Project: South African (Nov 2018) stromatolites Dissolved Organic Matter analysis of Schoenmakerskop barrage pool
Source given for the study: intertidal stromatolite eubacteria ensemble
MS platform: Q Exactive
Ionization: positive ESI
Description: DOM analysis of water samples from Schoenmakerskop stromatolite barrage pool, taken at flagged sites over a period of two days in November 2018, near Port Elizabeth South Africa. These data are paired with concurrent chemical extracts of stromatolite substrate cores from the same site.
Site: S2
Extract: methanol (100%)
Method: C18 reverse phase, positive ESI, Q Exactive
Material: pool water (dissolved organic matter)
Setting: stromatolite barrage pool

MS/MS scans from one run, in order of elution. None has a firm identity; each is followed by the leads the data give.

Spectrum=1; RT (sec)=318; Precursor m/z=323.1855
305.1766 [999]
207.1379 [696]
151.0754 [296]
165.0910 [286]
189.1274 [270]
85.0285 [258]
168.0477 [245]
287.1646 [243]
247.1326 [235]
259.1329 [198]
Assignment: Ion C18H27O5+, likely [M+H]+ of C18H26O5; structure open. (p = 0.87).
Peaks:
- 85.0285 C4H5O2+
- 151.0754 C9H11O2+
- 165.0910 C10H13O2+
- 189.1274 C13H17O+
- 207.1379 C13H19O2+
- 247.1326 C15H19O3+ (loss of C3H8O2)
- 259.1329 C16H19O3+ (loss of C2H8O2)
- 287.1646 C18H23O3+ (loss of 2 H2O)

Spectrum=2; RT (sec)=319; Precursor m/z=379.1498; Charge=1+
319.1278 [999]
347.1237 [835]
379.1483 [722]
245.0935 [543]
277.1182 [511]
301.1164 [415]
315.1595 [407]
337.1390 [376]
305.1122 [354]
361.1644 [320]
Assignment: Ion formula probably C18H23N2O7+. (p = 0.65).
Peaks:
- 277.1182 C14H17N2O4+
- 301.1164 C13H19NO7+•
- 305.1122 C15H17N2O5+ (loss of C3H6O2)
- 319.1278 C16H19N2O5+ (loss of C2H4O2)
- 337.1390 C16H21N2O6+ (loss of C2H2O)
- 347.1237 C17H19N2O6+ (loss of CH4O)
- 379.1483 precursor

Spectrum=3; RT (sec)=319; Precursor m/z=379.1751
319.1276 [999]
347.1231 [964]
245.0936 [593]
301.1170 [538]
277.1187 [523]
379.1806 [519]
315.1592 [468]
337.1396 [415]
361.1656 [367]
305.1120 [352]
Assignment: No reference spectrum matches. No formula scored well. Losses from the precursor: CH2O2 + H2O to 315.1592.

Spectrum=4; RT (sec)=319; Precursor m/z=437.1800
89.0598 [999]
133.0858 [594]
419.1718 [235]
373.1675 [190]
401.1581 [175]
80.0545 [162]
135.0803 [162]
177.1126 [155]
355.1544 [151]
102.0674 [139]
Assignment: Ion formula probably C22H29O9+. (p = 0.65).
Peaks:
- 89.0598 C4H9O2+
- 133.0858 C6H13O3+
- 135.0803 C9H11O+
- 177.1126 C8H17O4+
- 355.1544 C21H23O5+ (loss of CH6O4)
- 401.1581 C22H25O7+ (loss of 2 H2O)

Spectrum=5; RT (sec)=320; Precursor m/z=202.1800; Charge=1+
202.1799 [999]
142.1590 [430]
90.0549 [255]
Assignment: Ion C11H24NO2+, likely [M+H]+ of C11H23NO2; structure open. (p = 0.97).
Peaks:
- 90.0549 C3H8NO2+
- 142.1590 C9H20N+ (loss of C2H4O2)
- 202.1799 precursor

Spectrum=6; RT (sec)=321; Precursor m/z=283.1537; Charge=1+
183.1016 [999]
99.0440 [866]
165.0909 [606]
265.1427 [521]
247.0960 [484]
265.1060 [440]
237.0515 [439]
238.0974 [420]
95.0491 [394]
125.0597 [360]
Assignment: Ion C15H23O5+, likely [M+H]+ of C15H22O5; structure open. (p = 0.76).
Peaks:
- 95.0491 C6H7O+
- 99.0440 C5H7O2+
- 125.0597 C7H9O2+
- 165.0909 C10H13O2+
- 183.1016 C10H15O3+
- 265.1427 C15H21O4+ (loss of H2O)
Candidates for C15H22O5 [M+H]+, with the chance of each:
- artemisinin, CC1CCC2C(C)C(=O)OC3OC4(C)CCC1C32OO4 0.06
- Mitibetaimol E, CC1(C)C=CC(=O)C2(C)OC2C(O)CC2(C)OC2C1O 0.05
- CC(C=CC1(O)C2(C)COC1(C)CC(O)C2)=CC(=O)O 0.05
- other 0.84

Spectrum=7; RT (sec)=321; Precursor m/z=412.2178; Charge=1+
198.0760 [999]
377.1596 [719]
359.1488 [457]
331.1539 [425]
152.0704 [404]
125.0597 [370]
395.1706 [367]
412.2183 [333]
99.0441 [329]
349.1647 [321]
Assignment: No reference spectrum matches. No formula scored well. Fragments with one fitting formula: 152.0704 C8H10NO2+, 125.0597 C7H9O2+, 99.0441 C5H7O2+.

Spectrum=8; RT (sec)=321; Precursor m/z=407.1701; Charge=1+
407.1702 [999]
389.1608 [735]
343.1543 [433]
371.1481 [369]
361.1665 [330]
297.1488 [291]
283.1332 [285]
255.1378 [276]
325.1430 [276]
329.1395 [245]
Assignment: Ion C21H27O8+, likely [M+H]+ of C21H26O8; structure open. (p = 0.84).
Peaks:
- 255.1378 C17H19O2+
- 283.1332 C18H19O3+
- 297.1488 C19H21O3+
- 325.1430 C20H21O4+ (loss of CH6O4)
- 343.1543 C20H23O5+ (loss of CH2O2 + H2O)
- 371.1481 C21H23O6+ (loss of 2 H2O)
- 407.1702 precursor

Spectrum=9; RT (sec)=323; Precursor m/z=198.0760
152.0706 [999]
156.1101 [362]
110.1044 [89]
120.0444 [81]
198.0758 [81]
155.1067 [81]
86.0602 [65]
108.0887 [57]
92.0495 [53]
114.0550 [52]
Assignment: Ion C9H12NO4+, likely [M+H]+ of C9H11NO4; structure open. (p = 0.81).
Peaks:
- 86.0602 C4H8NO+
- 92.0495 C6H6N+
- 114.0550 C5H8NO2+ (loss of C4H4O2)
- 120.0444 C7H6NO+ (loss of C2H6O3)
- 152.0706 C8H10NO2+ (loss of CH2O2)
- 198.0758 precursor

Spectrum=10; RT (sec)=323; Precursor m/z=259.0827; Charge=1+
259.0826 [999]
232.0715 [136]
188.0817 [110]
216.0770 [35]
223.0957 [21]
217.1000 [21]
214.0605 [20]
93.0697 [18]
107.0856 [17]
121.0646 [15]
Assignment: Ion C12H11N4O3+, likely [M+H]+ of C12H10N4O3; structure open. (p = 0.71).
Peaks:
- 121.0646 C8H9O+
- 188.0817 C10H10N3O+ (loss of C2HNO2)
- 214.0605 C11H8N3O2+ (loss of CH3NO)
- 216.0770 C11H10N3O2+ (loss of HNCO)
- 232.0715 C11H10N3O3+ (loss of HCN)
- 259.0826 precursor
Candidates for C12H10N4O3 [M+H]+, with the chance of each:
- Cn1c2nc3ccccc3[n+](=O)c-2c([O-])n(C)c1=O 0.10
- Cc1cc2[nH]c3nc(=O)[nH]c(=O)c-3nc2c(O)c1C (in silico) 0.08
- 9-hydroxy-7,8-dimethyl-1H-benzo[g]pteridine-2,4-dione, Cc1cc2nc3c(=O)[nH]c(=O)nc-3[nH]c2c(O)c1C (in silico) 0.04
- other 0.78

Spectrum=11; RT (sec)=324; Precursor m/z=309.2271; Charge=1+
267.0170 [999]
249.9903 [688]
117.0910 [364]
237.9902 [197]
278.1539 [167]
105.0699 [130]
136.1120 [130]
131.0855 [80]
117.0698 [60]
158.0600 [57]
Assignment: Ion formula probably C15H33O6+. Some main peaks are unassigned, so the spectrum may be mixed.

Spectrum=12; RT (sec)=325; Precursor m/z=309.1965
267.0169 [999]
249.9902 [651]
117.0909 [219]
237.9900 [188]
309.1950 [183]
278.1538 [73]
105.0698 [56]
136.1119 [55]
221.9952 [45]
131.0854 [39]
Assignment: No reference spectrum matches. No formula scored well. Fragments with one fitting formula: 136.1119 C9H14N+, 105.0698 C8H9+.

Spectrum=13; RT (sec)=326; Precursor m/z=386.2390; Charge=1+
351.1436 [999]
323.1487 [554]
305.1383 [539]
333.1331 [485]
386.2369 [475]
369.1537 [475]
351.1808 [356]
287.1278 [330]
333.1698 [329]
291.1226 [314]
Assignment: Ion formula probably C16H36NO9+. The call may need more than this one scan. Some main peaks are unassigned, so the spectrum may be mixed.

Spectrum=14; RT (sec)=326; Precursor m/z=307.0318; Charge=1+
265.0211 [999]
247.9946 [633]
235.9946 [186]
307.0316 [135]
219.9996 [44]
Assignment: Ion formula probably C12H11N4O2S2+. (p = 0.54).
Peaks:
- 219.9996 C9H6N3S2+ (loss of C3H5NO2)
- 235.9946 C9H6N3OS2+ (loss of C3H5NO)
- 247.9946 C10H6N3OS2+ (loss of C2H5NO)
- 265.0211 C10H9N4OS2+ (loss of C2H2O)
- 307.0316 precursor

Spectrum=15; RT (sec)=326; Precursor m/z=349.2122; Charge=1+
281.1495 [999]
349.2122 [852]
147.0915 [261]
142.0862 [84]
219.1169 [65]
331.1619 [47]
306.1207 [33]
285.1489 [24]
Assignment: Composition C19H29N2O4+; not identified further. This scan alone may not settle the call. (p = 0.97).
Peaks:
- 142.0862 C7H12NO2+
- 147.0915 C9H11N2+
- 219.1169 C17H15+
- 281.1495 C14H21N2O4+ (loss of C5H8)
- 349.2122 precursor
